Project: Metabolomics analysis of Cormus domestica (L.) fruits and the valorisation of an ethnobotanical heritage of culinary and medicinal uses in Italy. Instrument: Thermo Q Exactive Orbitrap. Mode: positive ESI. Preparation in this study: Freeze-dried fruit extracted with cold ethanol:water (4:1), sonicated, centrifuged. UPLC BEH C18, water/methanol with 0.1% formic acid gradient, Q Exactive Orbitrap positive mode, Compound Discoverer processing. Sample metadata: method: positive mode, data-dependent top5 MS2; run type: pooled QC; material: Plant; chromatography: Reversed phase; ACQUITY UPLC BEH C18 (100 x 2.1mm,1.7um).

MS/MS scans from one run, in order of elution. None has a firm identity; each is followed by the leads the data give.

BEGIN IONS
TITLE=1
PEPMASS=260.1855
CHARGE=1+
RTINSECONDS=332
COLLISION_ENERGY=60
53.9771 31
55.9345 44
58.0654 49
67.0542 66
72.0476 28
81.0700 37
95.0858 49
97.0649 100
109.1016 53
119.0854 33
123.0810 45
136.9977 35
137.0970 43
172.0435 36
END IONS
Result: Ion formula probably C13H26NO4+. Confidence 0.87.
Peak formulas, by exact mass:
- 58.0654: C3H8N+
- 67.0542: C5H7+
- 81.0700: C6H9+
- 95.0858: C7H11+
- 97.0649: C6H9O+
- 109.1016: C8H13+
- 119.0854: C9H11+
- 123.0810: C8H11O+
- 137.0970: C9H13O+

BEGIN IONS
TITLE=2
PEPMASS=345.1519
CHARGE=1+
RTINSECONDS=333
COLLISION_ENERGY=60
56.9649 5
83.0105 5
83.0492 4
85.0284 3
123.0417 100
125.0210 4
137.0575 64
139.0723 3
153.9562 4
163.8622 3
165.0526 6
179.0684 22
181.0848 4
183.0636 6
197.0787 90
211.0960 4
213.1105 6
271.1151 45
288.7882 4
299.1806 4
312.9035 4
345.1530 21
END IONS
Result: Likely formula C14H26O8 ([M+Na]+, ion C14H26NaO8+). Confidence 0.74.
Peak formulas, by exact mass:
- 83.0105: C2H4NaO2+
- 83.0492: C5H7O+
- 123.0417: C5H8NaO2+
- 125.0210: C4H6NaO3+
- 137.0575: C6H10NaO2+
- 165.0526: C7H10NaO3+
- 179.0684: C8H12NaO3+
- 183.0636: C7H12NaO4+
- 197.0787: C8H14NaO4+
- 211.0960: C11H15O4+
- 213.1105: C9H18NaO4+
- 271.1151: C11H20NaO6+ loss of C3H6O2
- 345.1530: C14H26NaO8+ (precursor)

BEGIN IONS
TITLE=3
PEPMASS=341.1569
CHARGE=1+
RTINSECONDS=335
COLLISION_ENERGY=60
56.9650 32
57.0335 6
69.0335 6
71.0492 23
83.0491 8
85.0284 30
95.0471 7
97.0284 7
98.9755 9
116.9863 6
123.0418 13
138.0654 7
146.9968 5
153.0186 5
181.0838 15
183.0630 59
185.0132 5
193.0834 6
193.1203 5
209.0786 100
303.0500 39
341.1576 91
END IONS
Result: Likely formula C15H26O7 ([M+Na]+, ion C15H26NaO7+). Confidence 0.78.
Peak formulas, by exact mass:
- 57.0335: C3H5O+
- 69.0335: C4H5O+
- 71.0492: C4H7O+
- 83.0491: C5H7O+
- 85.0284: C4H5O2+
- 95.0471: C4H8NaO+
- 97.0284: C5H5O2+
- 123.0418: C5H8NaO2+
- 153.0186: C7H5O4+
- 181.0838: C8H14NaO3+
- 183.0630: C7H12NaO4+
- 193.0834: C9H14NaO3+
- 193.1203: C10H18NaO2+
- 209.0786: C9H14NaO4+
- 341.1576: C15H26NaO7+ (precursor)

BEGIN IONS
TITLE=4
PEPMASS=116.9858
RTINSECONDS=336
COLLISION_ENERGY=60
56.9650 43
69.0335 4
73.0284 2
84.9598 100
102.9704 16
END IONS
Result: Reads as inorganic or metal-containing ion. Confidence 0.80.

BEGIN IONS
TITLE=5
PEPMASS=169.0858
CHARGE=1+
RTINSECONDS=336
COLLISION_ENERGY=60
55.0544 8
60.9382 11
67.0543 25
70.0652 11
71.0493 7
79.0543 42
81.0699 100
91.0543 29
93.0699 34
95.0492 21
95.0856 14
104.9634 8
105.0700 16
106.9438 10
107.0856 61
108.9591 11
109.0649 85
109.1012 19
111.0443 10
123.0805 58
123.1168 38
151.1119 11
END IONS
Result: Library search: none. Formula: undetermined. Neutral losses: CH2O2 to 123.0805, C2H4O2 to 109.0649. Small ions: 123.0805 C8H11O+, 111.0443 C6H7O2+, 109.1012 C8H13+, 109.0649 C7H9O+, 107.0856 C8H11+, 105.0700 C8H9+, 95.0856 C7H11+, 95.0492 C6H7O+, 93.0699 C7H9+, 91.0543 C7H7+, 81.0699 C6H9+, 79.0543 C6H7+, 71.0493 C4H7O+, 67.0543 C5H7+, 55.0544 C4H7+. Commonly read as 91.0543 (benzyl or tropylium), though other structures fit. The spectrum may be mixed.

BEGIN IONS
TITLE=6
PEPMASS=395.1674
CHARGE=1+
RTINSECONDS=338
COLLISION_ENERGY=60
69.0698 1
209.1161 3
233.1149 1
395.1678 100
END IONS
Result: Ion formula C18H28NaO8+; adduct and structure open.

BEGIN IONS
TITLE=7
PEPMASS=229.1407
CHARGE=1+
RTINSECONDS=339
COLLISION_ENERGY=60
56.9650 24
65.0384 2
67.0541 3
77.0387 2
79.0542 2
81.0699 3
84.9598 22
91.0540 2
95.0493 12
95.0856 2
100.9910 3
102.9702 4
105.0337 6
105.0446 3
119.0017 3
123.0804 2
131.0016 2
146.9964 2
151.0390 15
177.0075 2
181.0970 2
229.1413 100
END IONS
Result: Ion formula probably C10H22NaO4+.

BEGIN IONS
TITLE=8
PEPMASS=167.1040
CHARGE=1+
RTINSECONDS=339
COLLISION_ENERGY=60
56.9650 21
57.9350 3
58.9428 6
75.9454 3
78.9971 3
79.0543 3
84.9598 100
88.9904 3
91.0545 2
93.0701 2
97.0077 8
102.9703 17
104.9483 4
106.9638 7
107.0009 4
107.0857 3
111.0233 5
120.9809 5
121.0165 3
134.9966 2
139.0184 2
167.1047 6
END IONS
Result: Ion formula C8H16NaO2+; adduct and structure open. This ion alone may not settle the call. Much of the strong signal is not assigned to this ion.

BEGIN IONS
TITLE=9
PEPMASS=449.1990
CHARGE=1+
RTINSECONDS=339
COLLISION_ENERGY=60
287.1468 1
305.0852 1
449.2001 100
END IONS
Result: Likely formula C18H34O11 ([M+Na]+, ion C18H34NaO11+). Confidence 0.71.
Peak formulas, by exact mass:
- 287.1468: C12H24NaO6+
- 305.0852: C10H18NaO9+
- 449.2001: C18H34NaO11+ (precursor)
Candidates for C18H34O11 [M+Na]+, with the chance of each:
- 0.13 CCCCCCOC1OC(CO)C(OC2OC(CO)C(O)C(O)C2O)C(O)C1O
- 0.04 CCCCCCOC1OC(COC2OC(CO)C(O)C(O)C2O)C(O)C(O)C1O
- 0.83 other

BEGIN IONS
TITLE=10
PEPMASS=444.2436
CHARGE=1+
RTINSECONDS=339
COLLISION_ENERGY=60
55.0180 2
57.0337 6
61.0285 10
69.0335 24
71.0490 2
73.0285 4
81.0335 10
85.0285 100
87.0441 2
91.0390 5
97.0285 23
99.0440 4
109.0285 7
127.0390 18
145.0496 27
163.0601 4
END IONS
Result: Tentatively CCCCCCOC1OC(COC2OC(CO)C(O)C(O)C2O)C(O)C(O)C1O or a related isomer (C18H34O11, [M+NH4]+). Likely class: Fatty Acyls. Confidence 0.51.
Peak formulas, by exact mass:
- 57.0337: C3H5O+
- 61.0285: C2H5O2+
- 69.0335: C4H5O+
- 81.0335: C5H5O+
- 85.0285: C4H5O2+
- 91.0390: C3H7O3+
- 97.0285: C5H5O2+
- 109.0285: C6H5O2+
- 127.0390: C6H7O3+
- 145.0496: C6H9O4+
- 163.0601: C6H11O5+
Candidates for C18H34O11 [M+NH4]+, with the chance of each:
- 0.25 CCCCCCOC1OC(CO)C(OC2OC(CO)C(O)C(O)C2O)C(O)C1O
- 0.04 CCCCCCOC1OC(COC2OC(CO)C(O)C(O)C2O)C(O)C(O)C1O
- 0.71 other

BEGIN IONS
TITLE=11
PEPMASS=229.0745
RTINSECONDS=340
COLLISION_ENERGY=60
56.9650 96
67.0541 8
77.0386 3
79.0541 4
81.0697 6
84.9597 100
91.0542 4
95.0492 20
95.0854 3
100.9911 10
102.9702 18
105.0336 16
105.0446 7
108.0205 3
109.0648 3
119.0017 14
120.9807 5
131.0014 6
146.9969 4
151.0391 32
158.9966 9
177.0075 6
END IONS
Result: Likely calcium adduct ion: CaC9H17O4+. Confidence 0.56. The spectrum may be mixed.

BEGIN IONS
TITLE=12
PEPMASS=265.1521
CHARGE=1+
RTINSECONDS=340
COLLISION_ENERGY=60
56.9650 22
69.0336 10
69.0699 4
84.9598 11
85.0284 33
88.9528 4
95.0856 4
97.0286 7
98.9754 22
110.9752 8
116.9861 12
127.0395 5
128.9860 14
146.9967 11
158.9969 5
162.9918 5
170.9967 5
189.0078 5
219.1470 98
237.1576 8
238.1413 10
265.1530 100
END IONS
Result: Likely formula C12H22N2O3 ([M+Na]+, ion C12H22N2NaO3+). This ion alone may not settle the call. Confidence 0.81.
Peak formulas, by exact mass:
- 69.0336: C4H5O+
- 85.0284: C4H5O2+
- 97.0286: C5H5O2+
- 127.0395: C6H7O3+
- 219.1470: C11H20N2NaO+ loss of CH2O2
- 237.1576: C11H22N2NaO2+ loss of CO
- 238.1413: C11H21NNaO3+ loss of HCN
- 265.1530: C12H22N2NaO3+ (precursor)

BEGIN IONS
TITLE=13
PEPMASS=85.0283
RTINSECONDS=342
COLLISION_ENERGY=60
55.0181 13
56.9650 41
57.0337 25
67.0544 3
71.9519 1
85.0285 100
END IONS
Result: Ion formula C4H5O2+; adduct and structure open.

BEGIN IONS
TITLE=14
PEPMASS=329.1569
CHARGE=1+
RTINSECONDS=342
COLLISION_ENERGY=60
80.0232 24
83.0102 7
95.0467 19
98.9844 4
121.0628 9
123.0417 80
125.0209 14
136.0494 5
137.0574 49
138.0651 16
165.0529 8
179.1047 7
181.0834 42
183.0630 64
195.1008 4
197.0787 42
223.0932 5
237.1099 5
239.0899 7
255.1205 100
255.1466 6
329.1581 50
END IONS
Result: Likely formula C14H26O7 ([M+Na]+, ion C14H26NaO7+). Confidence 0.82.
Peak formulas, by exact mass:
- 83.0102: C2H4NaO2+
- 95.0467: C4H8NaO+
- 121.0628: C6H10NaO+
- 123.0417: C5H8NaO2+
- 125.0209: C4H6NaO3+
- 137.0574: C6H10NaO2+
- 165.0529: C7H10NaO3+
- 179.1047: C9H16NaO2+
- 181.0834: C8H14NaO3+
- 183.0630: C7H12NaO4+
- 197.0787: C8H14NaO4+
- 237.1099: C11H18NaO4+ loss of C3H8O3
- 239.0899: C10H16NaO5+ loss of C4H10O2
- 255.1205: C11H20NaO5+ loss of C3H6O2
- 329.1581: C14H26NaO7+ (precursor)

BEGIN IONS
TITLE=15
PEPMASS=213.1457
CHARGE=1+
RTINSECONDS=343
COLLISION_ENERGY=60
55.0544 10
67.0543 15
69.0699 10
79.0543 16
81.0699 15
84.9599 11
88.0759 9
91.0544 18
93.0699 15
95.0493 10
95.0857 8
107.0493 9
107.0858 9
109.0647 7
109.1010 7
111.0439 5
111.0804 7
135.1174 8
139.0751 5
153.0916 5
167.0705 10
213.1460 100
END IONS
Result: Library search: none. Formula: undetermined.
